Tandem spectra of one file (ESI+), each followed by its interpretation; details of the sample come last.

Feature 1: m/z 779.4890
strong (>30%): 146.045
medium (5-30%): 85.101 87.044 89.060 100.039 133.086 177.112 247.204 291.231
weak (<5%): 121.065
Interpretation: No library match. Formula: undetermined. Small ions: 146.045 C5H8NO4+, 133.086 C6H13O3+, 100.039 C4H6NO2+, 89.060 C4H9O2+, 87.044 C4H7O2+, 85.101 C6H13+. Possible markers: 89.060 (polyethylene glycol unit). Retention time: 321 s.

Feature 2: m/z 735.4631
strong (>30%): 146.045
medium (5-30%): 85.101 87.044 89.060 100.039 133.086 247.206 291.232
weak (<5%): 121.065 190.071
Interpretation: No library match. Formula: undetermined. Small ions: 146.045 C5H8NO4+, 133.086 C6H13O3+, 100.039 C4H6NO2+, 89.060 C4H9O2+, 87.044 C4H7O2+, 85.101 C6H13+. Retention time: 322 s.

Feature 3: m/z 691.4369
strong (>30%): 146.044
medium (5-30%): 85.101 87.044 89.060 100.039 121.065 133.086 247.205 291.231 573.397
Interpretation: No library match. Formula: undetermined. Small ions: 146.044 C5H8NO4+, 133.086 C6H13O3+, 121.065 C8H9O+, 100.039 C4H6NO2+, 89.060 C4H9O2+, 87.044 C4H7O2+, 85.101 C6H13+. Possible markers: 89.060 (polyethylene glycol unit). Retention time: 322 s.

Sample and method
Sample origin: Tunicata
Instrument: Q Exactive
Preparation in this study: Frozen tunicate tissue extracted with dichloromethane-methanol (2:1); reverse phase C18 LC, ESI positive, Q Exactive.
Extract: dichloromethane-methanol (2:1)
Strain: Didemnum sp - Orange
Material: tunicate tissue
Method: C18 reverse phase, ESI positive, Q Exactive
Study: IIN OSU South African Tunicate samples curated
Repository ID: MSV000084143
